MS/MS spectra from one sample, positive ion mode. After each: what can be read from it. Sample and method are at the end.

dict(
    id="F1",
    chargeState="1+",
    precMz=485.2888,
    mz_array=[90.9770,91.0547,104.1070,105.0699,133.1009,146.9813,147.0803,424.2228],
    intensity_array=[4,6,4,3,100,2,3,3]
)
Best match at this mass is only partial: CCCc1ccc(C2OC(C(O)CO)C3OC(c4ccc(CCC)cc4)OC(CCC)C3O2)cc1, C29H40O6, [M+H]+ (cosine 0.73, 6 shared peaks). Low-mass fragments fit 133.1009 C10H13+, 91.0547 C7H7+. Elutes at 2.3 min. Collision energy 25.

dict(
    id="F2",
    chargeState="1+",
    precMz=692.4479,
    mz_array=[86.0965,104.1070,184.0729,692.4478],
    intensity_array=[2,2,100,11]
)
Best ion formula, uncertain: C35H67NO10P+. Elutes at 2.3 min. Collision energy 25.
Fragment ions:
m/z 184.0729 C5H15NO4P+
m/z 692.4478 C35H67NO10P+ precursor

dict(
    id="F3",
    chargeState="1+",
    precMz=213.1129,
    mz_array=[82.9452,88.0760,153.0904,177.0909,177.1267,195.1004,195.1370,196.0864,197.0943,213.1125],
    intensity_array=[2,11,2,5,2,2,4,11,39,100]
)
Ion C12H13N4+, likely [M+H]+ of C12H12N4; structure open. (p = 0.85). Elutes at 2.3 min. Collision energy 25.
Structure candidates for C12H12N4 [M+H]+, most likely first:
carbazole-3,6,9-triamine, Nc1ccc2c(c1)c1cc(N)ccc1n2N, p=0.13
carbazole-2,7,9-triamine, Nc1ccc2c3ccc(N)cc3n(N)c2c1, p=0.10
5,10-dihydrophenazine-2,8-diamine, Nc1ccc2c(c1)Nc1cc(N)ccc1N2, p=0.05
biphenylene-2,3,6,7-tetramine, Nc1cc2c(cc1N)-c1cc(N)c(N)cc1-2, p=0.05
something else, p=0.67
Fragment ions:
m/z 196.0864 C12H10N3+ (NH3 lost)
m/z 197.0943 C12H11N3+•
m/z 213.1125 C12H13N4+ precursor

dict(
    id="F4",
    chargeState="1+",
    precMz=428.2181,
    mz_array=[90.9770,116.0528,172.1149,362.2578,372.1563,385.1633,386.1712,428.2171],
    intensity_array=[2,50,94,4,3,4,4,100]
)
Formula candidates: C24H34N3S2+ (75% of fragment height). Elutes at 2.4 min. Collision energy 25.

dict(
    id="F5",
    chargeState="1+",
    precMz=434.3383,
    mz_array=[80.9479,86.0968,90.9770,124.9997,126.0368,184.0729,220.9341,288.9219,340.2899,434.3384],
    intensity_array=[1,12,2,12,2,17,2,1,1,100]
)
Ion C23H49NO4P+, likely [M+H]+ of C23H48NO4P; structure open. Class: Organonitrogen compounds. (p = 0.94). Elutes at 2.3 min. Collision energy 25.
Structure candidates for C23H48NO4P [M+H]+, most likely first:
oleylphosphocholine, CCCCCCCCC=CCCCCCCCCOP(=O)([O-])OCC[N+](C)(C)C, p=0.30
something else, p=0.70
Fragment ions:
m/z 86.0968 C5H12N+
m/z 124.9997 C2H6O4P+
m/z 184.0729 C5H15NO4P+
m/z 434.3384 C23H49NO4P+ precursor

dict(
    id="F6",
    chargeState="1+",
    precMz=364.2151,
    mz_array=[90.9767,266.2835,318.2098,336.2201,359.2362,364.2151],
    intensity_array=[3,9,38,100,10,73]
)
Formula candidates: C17H34NO5S+ (62% of fragment height). Losses from the precursor: CO to 336.2201, CH2O2 to 318.2098. Elutes at 2.3 min. Collision energy 25.

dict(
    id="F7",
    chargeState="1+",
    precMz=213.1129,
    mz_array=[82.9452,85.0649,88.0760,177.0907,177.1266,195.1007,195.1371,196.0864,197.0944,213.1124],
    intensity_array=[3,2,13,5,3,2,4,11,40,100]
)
Ion C12H13N4+, likely [M+H]+ of C12H12N4; structure open. (p = 0.86). Elutes at 2.4 min. Collision energy 25.
Structure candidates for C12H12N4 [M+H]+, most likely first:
carbazole-3,6,9-triamine, Nc1ccc2c(c1)c1cc(N)ccc1n2N, p=0.13
carbazole-2,7,9-triamine, Nc1ccc2c3ccc(N)cc3n(N)c2c1, p=0.10
5,10-dihydrophenazine-2,8-diamine, Nc1ccc2c(c1)Nc1cc(N)ccc1N2, p=0.05
biphenylene-2,3,6,7-tetramine, Nc1cc2c(cc1N)-c1cc(N)c(N)cc1-2, p=0.05
something else, p=0.67
Fragment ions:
m/z 196.0864 C12H10N3+ (NH3 lost)
m/z 197.0944 C12H11N3+•
m/z 213.1124 C12H13N4+ precursor

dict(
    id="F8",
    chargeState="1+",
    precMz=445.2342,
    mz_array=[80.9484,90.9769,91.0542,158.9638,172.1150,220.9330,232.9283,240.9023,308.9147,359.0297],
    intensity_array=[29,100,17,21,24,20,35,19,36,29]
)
The ion is C24H38KO5+. Another ion of the same compound would help confirm this. Much of the strong signal is not assigned to this ion. Elutes at 2.4 min. Collision energy 25.

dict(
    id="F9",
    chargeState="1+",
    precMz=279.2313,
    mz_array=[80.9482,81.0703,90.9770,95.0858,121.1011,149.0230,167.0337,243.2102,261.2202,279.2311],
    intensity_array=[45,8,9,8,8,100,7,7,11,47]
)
The ion is C18H31O2+. Much of the strong signal is not assigned to this ion. The spectrum may be mixed. Elutes at 2.4 min. Collision energy 25.

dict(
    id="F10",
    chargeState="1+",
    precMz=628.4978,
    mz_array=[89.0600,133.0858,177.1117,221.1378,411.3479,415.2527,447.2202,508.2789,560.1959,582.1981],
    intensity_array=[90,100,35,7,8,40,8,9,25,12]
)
[M+NH4]+ of C32H66O10; a weak lead is CCCCCCCCCCCCCCOCCOCCOCCOCCOCCOCCOCCOCCOCCO or something close to it. Class: Organooxygen compounds. (p = 0.62). Elutes at 2.4 min. Collision energy 25.
Structure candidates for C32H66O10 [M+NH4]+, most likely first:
CCCCCCCCCCCCCCOCCOCCOCCOCCOCCOCCOCCOCCOCCO, p=0.62
something else, p=0.38
Fragment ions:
m/z 89.0600 C4H9O2+
m/z 133.0858 C6H13O3+
m/z 177.1117 C8H17O4+
m/z 221.1378 C10H21O5+
m/z 415.2527 C18H39O10+

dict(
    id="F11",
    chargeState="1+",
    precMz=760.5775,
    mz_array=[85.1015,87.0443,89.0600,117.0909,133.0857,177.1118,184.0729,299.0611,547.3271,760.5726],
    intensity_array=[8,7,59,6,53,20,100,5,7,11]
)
Low-mass fragments fit 133.0857 C6H13O3+, 117.0909 C6H13O2+, 89.0600 C4H9O2+, 87.0443 C4H7O2+, 85.1015 C6H13+. Elutes at 2.4 min. Collision energy 25.

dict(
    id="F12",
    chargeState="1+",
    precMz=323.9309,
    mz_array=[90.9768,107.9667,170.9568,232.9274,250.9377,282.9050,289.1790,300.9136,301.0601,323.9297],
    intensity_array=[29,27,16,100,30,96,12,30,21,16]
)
Reads as inorganic or metal-containing ion. (p = 0.80). Elutes at 2.4 min. Collision energy 25.

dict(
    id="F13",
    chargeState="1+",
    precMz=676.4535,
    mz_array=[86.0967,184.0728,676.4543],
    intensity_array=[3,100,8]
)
Best ion formula, uncertain: C35H67NO9P+. Elutes at 2.4 min. Collision energy 25.
Fragment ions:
m/z 184.0728 C5H15NO4P+
m/z 676.4543 C35H67NO9P+ precursor

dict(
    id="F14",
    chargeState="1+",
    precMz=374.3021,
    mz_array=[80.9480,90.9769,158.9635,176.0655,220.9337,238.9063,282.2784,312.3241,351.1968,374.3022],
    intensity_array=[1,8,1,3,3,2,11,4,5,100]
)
The ion is C22H41NNaO2+. Another ion of the same compound would help confirm this. Elutes at 2.3 min. Collision energy 25.

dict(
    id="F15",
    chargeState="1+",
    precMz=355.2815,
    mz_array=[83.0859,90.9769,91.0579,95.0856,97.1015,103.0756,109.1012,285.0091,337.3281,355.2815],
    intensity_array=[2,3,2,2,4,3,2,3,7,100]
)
Low-mass fragments fit 109.1012 C8H13+, 103.0756 C5H11O2+, 97.1015 C7H13+, 95.0856 C7H11+, 83.0859 C6H11+. Elutes at 2.4 min. Collision energy 25.

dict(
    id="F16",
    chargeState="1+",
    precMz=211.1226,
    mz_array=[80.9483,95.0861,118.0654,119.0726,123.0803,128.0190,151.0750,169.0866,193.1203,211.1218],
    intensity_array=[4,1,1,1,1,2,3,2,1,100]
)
Best ion formula, uncertain: C14H15N2+. Elutes at 2.4 min. Collision energy 25.

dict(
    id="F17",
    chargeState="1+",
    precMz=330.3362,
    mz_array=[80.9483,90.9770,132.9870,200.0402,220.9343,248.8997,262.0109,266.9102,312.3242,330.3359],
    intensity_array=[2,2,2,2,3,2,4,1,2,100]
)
Best ion formula, uncertain: C20H44NO2+. Another ion of the same compound would help confirm this. Elutes at 2.4 min. Collision energy 25.

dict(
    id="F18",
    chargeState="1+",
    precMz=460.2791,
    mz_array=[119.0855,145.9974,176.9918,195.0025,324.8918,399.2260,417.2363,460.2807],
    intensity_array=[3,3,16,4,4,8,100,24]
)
The ion is C21H44NNaO6P+. Elutes at 2.3 min. Collision energy 25.

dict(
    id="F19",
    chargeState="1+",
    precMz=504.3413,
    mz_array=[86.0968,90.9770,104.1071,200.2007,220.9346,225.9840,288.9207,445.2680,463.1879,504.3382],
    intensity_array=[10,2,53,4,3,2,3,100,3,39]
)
A weak lead: LPC O-16:0, C24H52NO6P, [M+Na]+. (p = 0.63). Elutes at 2.3 min. Collision energy 25.
Fragment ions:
m/z 86.0968 C5H12N+
m/z 104.1071 C5H14NO+
m/z 445.2680 C21H43NaO6P+ (C3H9N lost)
m/z 504.3382 C24H52NNaO6P+ precursor

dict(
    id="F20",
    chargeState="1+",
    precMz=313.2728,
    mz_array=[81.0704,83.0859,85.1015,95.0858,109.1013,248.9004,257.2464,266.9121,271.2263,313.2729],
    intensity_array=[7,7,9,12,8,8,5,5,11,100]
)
Likely the lipid MG 16:0 (C19H38O4, [M+H-H2O]+). (p = 0.71). Elutes at 2.3 min. Collision energy 25.
Fragment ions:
m/z 81.0704 C6H9+
m/z 83.0859 C6H11+
m/z 85.1015 C6H13+
m/z 95.0858 C7H11+
m/z 109.1013 C8H13+
m/z 271.2263 C16H31O3+ (C3H6 lost)
m/z 313.2729 C19H37O3+ precursor

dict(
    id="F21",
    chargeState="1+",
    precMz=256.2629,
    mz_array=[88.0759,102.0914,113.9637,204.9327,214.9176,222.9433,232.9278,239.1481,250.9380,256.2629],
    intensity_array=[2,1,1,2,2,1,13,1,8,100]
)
Best ion formula, uncertain: C16H34NO+. This spectrum alone may not be enough to confirm it. Elutes at 2.4 min. Collision energy 25.

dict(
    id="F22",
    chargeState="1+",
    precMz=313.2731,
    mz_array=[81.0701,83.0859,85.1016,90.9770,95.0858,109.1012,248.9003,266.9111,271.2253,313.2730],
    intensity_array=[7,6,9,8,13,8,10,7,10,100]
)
Likely the lipid MG 16:0 (C19H38O4, [M+H-H2O]+). (p = 0.72). Elutes at 2.4 min. Collision energy 25.
Fragment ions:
m/z 81.0701 C6H9+
m/z 83.0859 C6H11+
m/z 85.1016 C6H13+
m/z 95.0858 C7H11+
m/z 109.1012 C8H13+
m/z 313.2730 C19H37O3+ precursor

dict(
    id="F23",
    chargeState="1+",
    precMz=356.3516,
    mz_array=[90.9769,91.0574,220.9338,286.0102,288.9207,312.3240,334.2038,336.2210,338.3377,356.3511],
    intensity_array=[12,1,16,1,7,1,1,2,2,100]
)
Best ion formula, uncertain: C22H46NO2+. Elutes at 2.3 min. Collision energy 25.

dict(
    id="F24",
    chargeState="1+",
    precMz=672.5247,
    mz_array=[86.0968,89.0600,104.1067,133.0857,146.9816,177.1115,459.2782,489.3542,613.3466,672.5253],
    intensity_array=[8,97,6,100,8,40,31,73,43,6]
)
Ion C34H74NO11+, likely [M+NH4]+ of C34H70O11; structure open. Class: Organooxygen compounds. (p = 0.85). Elutes at 2.3 min. Collision energy 25.
Structure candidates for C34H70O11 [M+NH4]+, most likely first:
CCCCCCCCCCCCCCOCCOCCOCCOCCOCCOCCOCCOCCOCCOCCO, p=0.44
something else, p=0.56
Fragment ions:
m/z 89.0600 C4H9O2+
m/z 133.0857 C6H13O3+
m/z 177.1115 C8H17O4+
m/z 672.5253 C34H74NO11+ precursor

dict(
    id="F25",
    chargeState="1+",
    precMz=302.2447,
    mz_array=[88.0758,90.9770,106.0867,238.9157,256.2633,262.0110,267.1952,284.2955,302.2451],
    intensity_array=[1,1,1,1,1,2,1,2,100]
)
The ion is C18H33NNaO+. Another ion of the same compound would help confirm this. Elutes at 2.3 min. Collision energy 25.

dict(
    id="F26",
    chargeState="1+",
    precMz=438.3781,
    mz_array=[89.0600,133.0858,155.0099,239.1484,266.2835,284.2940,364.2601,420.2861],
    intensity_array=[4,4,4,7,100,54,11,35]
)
Best ion formula, uncertain: C23H52NO6+. This spectrum alone may not be enough to confirm it. The spectrum may be mixed. Elutes at 2.4 min. Collision energy 25.

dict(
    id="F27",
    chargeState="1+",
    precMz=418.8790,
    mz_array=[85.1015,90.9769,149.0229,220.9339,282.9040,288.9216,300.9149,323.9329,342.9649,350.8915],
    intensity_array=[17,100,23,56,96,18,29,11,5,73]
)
Reads as inorganic or metal-containing ion. (p = 0.80). Elutes at 2.3 min. Collision energy 25.

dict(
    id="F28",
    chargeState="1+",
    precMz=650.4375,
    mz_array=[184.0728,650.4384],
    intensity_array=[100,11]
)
A weak lead: PC 25:1;O, C33H65NO9P, [M]+. (p = 0.67). Elutes at 2.3 min. Collision energy 25.
Fragment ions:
m/z 184.0728 C5H15NO4P+
m/z 650.4384 C33H65NO9P+ precursor

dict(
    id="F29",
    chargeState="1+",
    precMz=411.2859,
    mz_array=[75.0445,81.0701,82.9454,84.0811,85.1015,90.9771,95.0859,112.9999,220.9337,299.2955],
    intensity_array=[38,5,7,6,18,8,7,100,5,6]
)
Ion C20H44O6P+, likely [M+H]+ of C20H43O6P; structure open. (p = 0.76). Elutes at 2.3 min. Collision energy 25.
Structure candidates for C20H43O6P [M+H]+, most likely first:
mlpa(O-16:0), CCCCCCCCCCCCCCCCOCC(O)COP(=O)(O)OC, p=0.35
something else, p=0.65
Fragment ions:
m/z 75.0445 C3H7O2+
m/z 81.0701 C6H9+
m/z 85.1015 C6H13+
m/z 95.0859 C7H11+
m/z 112.9999 CH6O4P+
m/z 299.2955 C19H39O2+ (CH5O4P lost)

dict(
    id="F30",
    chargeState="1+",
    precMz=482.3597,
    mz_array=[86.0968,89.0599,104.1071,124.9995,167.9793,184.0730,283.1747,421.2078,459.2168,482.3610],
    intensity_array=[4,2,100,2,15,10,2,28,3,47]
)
Likely the lipid LPC O-16:0 (C24H52NO6P, [M+H]+). (p = 0.77). Elutes at 2.4 min. Collision energy 25.
Fragment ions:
m/z 86.0968 C5H12N+
m/z 104.1071 C5H14NO+
m/z 184.0730 C5H15NO4P+
m/z 482.3610 C24H53NO6P+ precursor

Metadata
Species: Homo sapiens
MS platform: ABI Sciex 6600 TripleTOF
Genotype: circLARP2 knockout
Strain: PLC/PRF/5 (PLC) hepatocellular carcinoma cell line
Material: Cultured cells
This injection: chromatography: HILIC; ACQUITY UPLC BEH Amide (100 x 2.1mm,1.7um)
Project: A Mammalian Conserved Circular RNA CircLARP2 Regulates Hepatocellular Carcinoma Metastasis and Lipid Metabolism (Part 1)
